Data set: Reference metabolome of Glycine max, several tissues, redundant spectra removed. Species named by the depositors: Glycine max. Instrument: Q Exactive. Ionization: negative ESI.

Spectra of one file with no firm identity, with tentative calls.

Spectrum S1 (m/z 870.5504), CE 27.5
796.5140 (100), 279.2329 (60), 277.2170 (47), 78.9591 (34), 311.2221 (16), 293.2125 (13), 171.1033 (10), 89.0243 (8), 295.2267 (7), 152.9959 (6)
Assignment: Likely the lipid PC 36:5;O2 (C44H78NO10P, [M+CH3COO]-).
Assigned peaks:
- 78.9591 = O3P-
- 89.0243 = C3H5O3-
- 152.9959 = C3H6O5P-
- 171.1033 = C9H15O3-
- 277.2170 = C18H29O2-
- 279.2329 = C18H31O2-
- 293.2125 = C18H29O3-
- 295.2267 = C18H31O3-
- 311.2221 = C18H31O4-
- 796.5140 = C43H75NO10P-

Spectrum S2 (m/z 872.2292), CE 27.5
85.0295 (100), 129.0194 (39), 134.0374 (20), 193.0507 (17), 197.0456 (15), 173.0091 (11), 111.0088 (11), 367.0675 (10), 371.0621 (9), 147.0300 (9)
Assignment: Small ions: 173.0091 C6H5O6-, 129.0194 C5H5O4-, 111.0088 C5H3O3-, 85.0295 C4H5O2-.

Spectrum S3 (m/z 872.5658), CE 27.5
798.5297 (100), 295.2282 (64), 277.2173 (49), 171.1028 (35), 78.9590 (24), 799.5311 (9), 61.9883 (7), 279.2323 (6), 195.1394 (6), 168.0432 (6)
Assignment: Likely the lipid PC 36:4;O2 (C44H80NO10P, [M+CH3COO]-).
Assigned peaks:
- 78.9590 = O3P-
- 168.0432 = C4H11NO4P-
- 171.1028 = C9H15O3-
- 195.1394 = C12H19O2-
- 277.2173 = C18H29O2-
- 279.2323 = C18H31O2-
- 295.2282 = C18H31O3-
- 798.5297 = C43H77NO10P-

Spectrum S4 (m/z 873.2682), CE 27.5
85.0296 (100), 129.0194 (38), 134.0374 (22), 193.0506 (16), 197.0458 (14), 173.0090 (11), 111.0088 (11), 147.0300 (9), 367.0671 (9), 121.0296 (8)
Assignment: Small ions: 173.0090 C6H5O6-, 129.0194 C5H5O4-, 111.0088 C5H3O3-, 85.0296 C4H5O2-.

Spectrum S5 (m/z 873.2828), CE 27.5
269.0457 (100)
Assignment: Tentative composition C42H49O20-.
Assigned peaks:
- 269.0457 = C15H9O5-

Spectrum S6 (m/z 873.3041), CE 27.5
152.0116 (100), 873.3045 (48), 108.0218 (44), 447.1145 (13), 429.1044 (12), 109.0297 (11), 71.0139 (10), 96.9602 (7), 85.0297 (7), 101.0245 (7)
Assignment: Small ions: 109.0297 C6H5O2-, 101.0245 C4H5O3-, 85.0297 C4H5O2-, 71.0139 C3H3O2-.

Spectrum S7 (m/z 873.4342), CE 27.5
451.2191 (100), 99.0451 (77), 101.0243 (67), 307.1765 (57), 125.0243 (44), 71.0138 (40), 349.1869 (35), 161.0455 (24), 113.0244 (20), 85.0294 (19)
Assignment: Small ions: 161.0455 C6H9O5-, 125.0243 C6H5O3-, 113.0244 C5H5O3-, 101.0243 C4H5O3-, 99.0451 C5H7O2-, 85.0294 C4H5O2-, 71.0138 C3H3O2-. Commonly read as 161.0455 (hexose fragment), 113.0244 (hexuronic acid or hexose fragment), though other structures fit.

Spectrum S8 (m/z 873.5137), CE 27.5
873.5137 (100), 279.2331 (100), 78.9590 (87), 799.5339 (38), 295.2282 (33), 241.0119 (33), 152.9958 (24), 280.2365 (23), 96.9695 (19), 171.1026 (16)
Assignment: Tentatively the lipid PI 36:4;O (C45H79O14P, [M-H]-).
Assigned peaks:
- 78.9590 = O3P-
- 96.9695 = H2O4P-
- 152.9958 = C3H6O5P-
- 171.1026 = C9H15O3-
- 241.0119 = C6H10O8P-
- 279.2331 = C18H31O2-
- 295.2282 = C18H31O3-
- 873.5137 = precursor
